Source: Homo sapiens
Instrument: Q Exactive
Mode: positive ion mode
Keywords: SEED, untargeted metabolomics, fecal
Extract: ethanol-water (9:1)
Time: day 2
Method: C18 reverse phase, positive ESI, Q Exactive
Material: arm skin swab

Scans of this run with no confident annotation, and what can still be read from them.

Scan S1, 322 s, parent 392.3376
57.0704/496 C4H9+
71.0859/275 C5H11+
73.0288/1000 C3H5O2+
85.1015/168 C6H13+
87.0442/122 C4H7O2+
89.0599/415
116.0531/410
149.0236/340
151.0969/405 C6H15O4+
172.1158/481
Assignment: Ion C21H46NO5+, likely [M+NH4]+ of C21H42O5; structure open.
Candidates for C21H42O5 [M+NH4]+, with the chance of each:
  0.17 CCCCCCCCCCCCCCOCCOCCOCCOC=O (in silico)
  0.83 something else

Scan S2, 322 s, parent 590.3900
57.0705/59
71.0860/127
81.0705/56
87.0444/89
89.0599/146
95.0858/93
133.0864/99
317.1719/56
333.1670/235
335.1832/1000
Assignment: Fragments with one fitting formula: 95.0858 C7H11+, 89.0599 C4H9O2+, 87.0444 C4H7O2+, 81.0705 C6H9+, 71.0860 C5H11+, 57.0705 C4H9+.

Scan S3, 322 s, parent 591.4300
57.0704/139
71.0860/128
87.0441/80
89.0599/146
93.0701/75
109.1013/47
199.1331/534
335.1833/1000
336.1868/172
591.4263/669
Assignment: Best ion formula, uncertain: C35H59O7+. A better scan would help confirm this.
